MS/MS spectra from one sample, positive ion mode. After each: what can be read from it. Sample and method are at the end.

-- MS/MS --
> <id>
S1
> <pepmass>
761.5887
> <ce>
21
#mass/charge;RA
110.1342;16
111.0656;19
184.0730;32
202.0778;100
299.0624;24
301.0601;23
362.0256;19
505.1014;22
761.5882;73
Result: Probably PC 34:1, C42H82NO8P, as [M+H]+. The selected precursor is its M+1 isotope peak. The spectrum may be mixed. tR 28.7 min.

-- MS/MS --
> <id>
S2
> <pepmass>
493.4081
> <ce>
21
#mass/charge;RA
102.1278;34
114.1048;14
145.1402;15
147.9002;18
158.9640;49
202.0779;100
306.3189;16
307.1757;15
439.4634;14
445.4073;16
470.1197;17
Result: Tentative composition C30H54NO4+. The selected precursor is its M+1 isotope peak. tR 28.8 min.

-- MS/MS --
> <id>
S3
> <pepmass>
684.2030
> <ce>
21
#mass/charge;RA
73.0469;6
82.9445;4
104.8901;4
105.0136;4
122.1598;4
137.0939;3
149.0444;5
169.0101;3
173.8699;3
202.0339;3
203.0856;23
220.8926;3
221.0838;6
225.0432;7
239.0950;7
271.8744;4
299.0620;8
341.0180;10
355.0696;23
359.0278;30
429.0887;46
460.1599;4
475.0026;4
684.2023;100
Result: Reads as siloxane background ion. tR 28.8 min.

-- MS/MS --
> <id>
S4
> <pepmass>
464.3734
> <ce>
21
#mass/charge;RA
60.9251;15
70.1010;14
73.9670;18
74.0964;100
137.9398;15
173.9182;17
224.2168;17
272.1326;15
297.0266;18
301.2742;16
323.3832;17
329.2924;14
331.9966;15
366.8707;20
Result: Tentative composition C28H50NO4+. Some main peaks are unassigned, so the spectrum may be mixed. tR 28.8 min.

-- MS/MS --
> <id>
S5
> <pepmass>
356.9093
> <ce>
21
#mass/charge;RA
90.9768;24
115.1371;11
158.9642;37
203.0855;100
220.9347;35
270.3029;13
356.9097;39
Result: Reads as inorganic or metal-containing ion. tR 28.8 min.

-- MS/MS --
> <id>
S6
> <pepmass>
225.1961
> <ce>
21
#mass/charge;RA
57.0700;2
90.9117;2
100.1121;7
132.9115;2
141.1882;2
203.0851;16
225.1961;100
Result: Tentative composition C13H25N2O+. A better scan would help confirm this. tR 28.8 min.

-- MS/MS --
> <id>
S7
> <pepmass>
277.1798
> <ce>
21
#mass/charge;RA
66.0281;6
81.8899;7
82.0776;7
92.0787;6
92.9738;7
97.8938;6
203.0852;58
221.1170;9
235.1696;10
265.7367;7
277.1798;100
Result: Losses from the precursor: C2H2O to 235.1696, C4H8 to 221.1170. Tentative composition C17H25O3+. tR 28.8 min.

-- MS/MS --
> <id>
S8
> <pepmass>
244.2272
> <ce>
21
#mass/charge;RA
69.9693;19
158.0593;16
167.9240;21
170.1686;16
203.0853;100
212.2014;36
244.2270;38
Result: Losses from the precursor: CH4O to 212.2014. Tentative composition C14H30NO2+. This ion alone may not settle the call. Some main peaks are unassigned, so the spectrum may be mixed. tR 28.8 min.

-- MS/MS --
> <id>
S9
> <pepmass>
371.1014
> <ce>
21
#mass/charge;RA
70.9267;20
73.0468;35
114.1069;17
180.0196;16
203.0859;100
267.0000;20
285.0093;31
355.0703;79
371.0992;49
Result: Reads as siloxane background ion. tR 28.8 min.

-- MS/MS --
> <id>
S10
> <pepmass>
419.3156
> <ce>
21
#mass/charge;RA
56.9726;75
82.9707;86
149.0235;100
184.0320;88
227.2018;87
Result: Tentatively Diisononyl phthalate, CC(C)CCCCCCOC(=O)c1ccccc1C(=O)OCCCCCCC(C)C or a related isomer (C26H42O4, [M+H]+). tR 28.8 min.

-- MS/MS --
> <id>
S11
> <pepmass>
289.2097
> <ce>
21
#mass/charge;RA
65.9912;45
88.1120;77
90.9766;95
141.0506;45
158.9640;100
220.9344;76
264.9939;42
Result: Reads as inorganic or metal-containing ion. tR 28.8 min.

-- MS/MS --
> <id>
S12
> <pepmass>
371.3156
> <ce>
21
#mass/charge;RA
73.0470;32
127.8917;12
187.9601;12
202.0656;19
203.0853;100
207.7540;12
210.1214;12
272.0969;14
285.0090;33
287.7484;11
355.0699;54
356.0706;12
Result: Reads as siloxane background ion. The spectrum may be mixed. tR 28.9 min.

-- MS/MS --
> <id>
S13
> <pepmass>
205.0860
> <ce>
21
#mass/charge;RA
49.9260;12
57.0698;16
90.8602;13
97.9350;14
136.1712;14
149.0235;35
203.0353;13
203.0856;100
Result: Losses from the precursor: C4H8 to 149.0235. Tentative composition C12H13O3+. A better scan would help confirm this. The spectrum may be mixed. tR 28.9 min.

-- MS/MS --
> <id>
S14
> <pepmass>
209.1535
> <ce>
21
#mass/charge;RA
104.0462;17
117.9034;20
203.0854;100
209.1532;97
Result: Tentative composition C13H21O2+. The spectrum may be mixed. tR 28.9 min.

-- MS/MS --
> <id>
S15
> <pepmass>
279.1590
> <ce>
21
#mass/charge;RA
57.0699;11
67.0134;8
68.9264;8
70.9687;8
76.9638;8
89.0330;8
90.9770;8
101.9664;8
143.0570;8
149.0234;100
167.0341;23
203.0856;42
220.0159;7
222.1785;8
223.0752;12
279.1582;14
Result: The ion is C16H23O4+. Class: Benzene and substituted derivatives. A better scan would help confirm this. tR 28.9 min.
Candidates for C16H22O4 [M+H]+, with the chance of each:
O=C1CCC2(CC1)OOC1(O2)C2CC3CC(C2)CC1C3 0.12
Octyl hydrogen phthalate, CCCCCCCCOC(=O)c1ccccc1C(=O)O 0.06
Diisobutyl phthalate, CC(C)COC(=O)c1ccccc1C(=O)OCC(C)C 0.05
not listed 0.77

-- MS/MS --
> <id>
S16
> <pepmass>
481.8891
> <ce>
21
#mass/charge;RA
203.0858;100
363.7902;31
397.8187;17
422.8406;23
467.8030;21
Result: Reads as inorganic or metal-containing ion. A better scan would help confirm this. The spectrum may be mixed. tR 28.9 min.

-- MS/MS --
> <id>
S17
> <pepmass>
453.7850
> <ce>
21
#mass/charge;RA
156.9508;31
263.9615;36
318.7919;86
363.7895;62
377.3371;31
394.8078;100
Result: Reads as inorganic or metal-containing ion. tR 28.9 min.

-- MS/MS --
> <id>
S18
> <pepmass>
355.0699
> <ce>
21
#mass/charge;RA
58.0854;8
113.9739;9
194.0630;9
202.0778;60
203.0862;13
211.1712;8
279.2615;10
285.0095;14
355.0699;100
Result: Reads as siloxane background ion. A better scan would help confirm this. tR 28.9 min.

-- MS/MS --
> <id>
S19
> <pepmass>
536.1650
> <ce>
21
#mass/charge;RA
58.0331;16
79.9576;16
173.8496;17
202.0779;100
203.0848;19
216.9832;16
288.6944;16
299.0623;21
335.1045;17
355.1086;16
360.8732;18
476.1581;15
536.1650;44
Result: Reads as siloxane background ion. A better scan would help confirm this. tR 28.9 min.

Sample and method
Organism: Homo sapiens; human cytomegalovirus
Acquired on: Thermo Orbitrap Exploris 240
Study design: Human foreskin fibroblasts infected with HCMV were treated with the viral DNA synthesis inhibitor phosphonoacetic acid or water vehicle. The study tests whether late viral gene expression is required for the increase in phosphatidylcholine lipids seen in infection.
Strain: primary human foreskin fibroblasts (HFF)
Time: 72 hours post infection
Method: positive mode, reversed phase C18
Material: cultured primary fibroblast cells
Treatment: HCMV infection with vehicle (water)
Project: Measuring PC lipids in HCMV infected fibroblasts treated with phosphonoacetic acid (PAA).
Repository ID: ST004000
